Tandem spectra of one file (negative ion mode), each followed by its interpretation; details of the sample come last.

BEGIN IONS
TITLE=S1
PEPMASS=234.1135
86.061 14 C4H8NO- (*NC(=O)CCC)
98.061 14 C5H8NO- (C8H8O2 lost)
147.045 24 C9H7O2- (*C(Cc1ccccc1)C(=O)O)
164.072 75 C9H10NO2- (*NC(Cc1ccccc1)C(=O)O)
234.114 100 precursor
END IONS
[M-H]- of C13H17NO3, probably Phe-C4:0, CCCC(=O)NC(Cc1ccccc1)C(=O)O. Likely class: Carboxylic acids and derivatives.
Structure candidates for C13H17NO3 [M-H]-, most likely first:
- Phe-C4:0, CCCC(=O)NC(Cc1ccccc1)C(=O)O, p=0.83
- 2-(2-methylpropanoylamino)-3-phenylpropanoic acid, CC(C)C(=O)NC(Cc1ccccc1)C(=O)O, p=0.10
- something else, p=0.07

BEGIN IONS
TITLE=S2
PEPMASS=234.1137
86.061 15 C4H8NO- (*NC(=O)CCC)
98.061 13 C5H8NO- (C8H8O2 lost)
147.045 24 C9H7O2- (*C(Cc1ccccc1)C(=O)O)
164.072 76 C9H10NO2- (*NC(Cc1ccccc1)C(=O)O)
234.114 100 precursor
END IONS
[M-H]- of C13H17NO3, probably Phe-C4:0, CCCC(=O)NC(Cc1ccccc1)C(=O)O.
Structure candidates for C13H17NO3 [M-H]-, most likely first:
- Phe-C4:0, CCCC(=O)NC(Cc1ccccc1)C(=O)O, p=0.83
- 2-(2-methylpropanoylamino)-3-phenylpropanoic acid, CC(C)C(=O)NC(Cc1ccccc1)C(=O)O, p=0.10
- something else, p=0.07

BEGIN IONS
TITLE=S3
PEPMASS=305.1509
130.088 13 C6H12NO2- (C10H9NO2 lost)
174.956 21
216.140 13 C14H18NO- (C2H3NO3 lost)
305.151 100 precursor
END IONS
C16H21N2O4-; most likely C16H22N2O4 as [M-H]-. No structure assigned. A better scan would help confirm this.

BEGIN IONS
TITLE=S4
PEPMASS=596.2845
97.066 12 C6H9O-
125.097 100 C8H13O-
152.996 11 C3H6O5P-
187.098 29 C9H15O4-
537.212 13 C23H38O12P- (C3H9N lost)
596.283 99 precursor
END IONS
Ion formula C26H47NO12P-; adduct and structure open. Likely class: Glycerophospholipids. A better scan would help confirm this.

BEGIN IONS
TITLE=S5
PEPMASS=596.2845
179.071 30 C10H11O3-
180.075 3
213.015 12
596.284 100 precursor
END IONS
Ion formula C26H47NO12P-; adduct and structure open. A better scan would help confirm this.

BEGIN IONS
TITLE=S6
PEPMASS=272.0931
229.087 9 C14H13O3- (HNCO lost)
254.083 12 C15H12NO3- (H2O lost)
255.067 7 C15H11O4- (NH3 lost)
272.093 100 precursor
END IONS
C15H14NO4-; most likely C15H15NO4 as [M-H]-. No structure assigned.

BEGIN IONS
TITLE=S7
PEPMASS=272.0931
229.087 9 C14H13O3- (HNCO lost)
254.083 11 C15H12NO3- (H2O lost)
255.066 7 C15H11O4- (NH3 lost)
272.093 100 precursor
END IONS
C15H14NO4-; most likely C15H15NO4 as [M-H]-. No structure assigned.

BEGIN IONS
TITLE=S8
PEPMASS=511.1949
78.959 100 O3P-
125.097 27 C8H13O-
152.996 10 C3H6O5P-
187.098 9 C9H15O4-
511.194 28 precursor
END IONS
A weak lead: PA 18:2;O4, C21H37O12P, [M-H]-.

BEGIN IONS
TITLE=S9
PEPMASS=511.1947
78.959 100 O3P-
125.097 26 C8H13O-
152.996 11 C3H6O5P-
187.098 9 C9H15O4-
511.195 28 precursor
END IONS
A weak lead: PA 18:2;O4, C21H37O12P, [M-H]-.

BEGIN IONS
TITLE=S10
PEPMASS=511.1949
78.959 78 O3P-
125.097 8 C8H13O-
152.996 7 C3H6O5P-
187.098 14 C9H15O4-
511.196 100 precursor
END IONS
A weak lead: PA 18:2;O4, C21H37O12P, [M-H]-.

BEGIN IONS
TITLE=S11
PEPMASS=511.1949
78.959 84 O3P-
125.097 9 C8H13O-
187.098 16 C9H15O4-
511.197 100 precursor
END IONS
A weak lead: PA 18:2;O4, C21H37O12P, [M-H]-.

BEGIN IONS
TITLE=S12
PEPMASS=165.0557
119.050 5 C8H7O- (CH2O2 lost)
121.066 3 C8H9O- (CO2 lost)
136.932 3
137.061 14 C8H9O2- (CO lost)
163.040 16
165.056 100 precursor
END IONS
Ion formula C9H9O3-; adduct and structure open.

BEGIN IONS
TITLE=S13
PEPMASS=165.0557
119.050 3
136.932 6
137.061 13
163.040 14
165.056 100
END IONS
Ion formula C9H9O3-; adduct and structure open.

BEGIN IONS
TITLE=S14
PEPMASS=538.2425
151.026 22
159.103 100 C8H15O3-
160.106 9
538.243 71 precursor
END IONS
A weak lead: PE 18:2;O3, C23H42NO11P, [M-H]-. A better scan would help confirm this.

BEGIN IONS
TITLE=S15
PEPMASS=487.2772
210.092 34 C14H12NO-
211.096 5
225.113 24 C12H17O4-
226.116 3
487.277 100 precursor
END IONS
C22H39N4O8-; most likely C22H40N4O8 as [M-H]-. No structure assigned. A better scan would help confirm this.
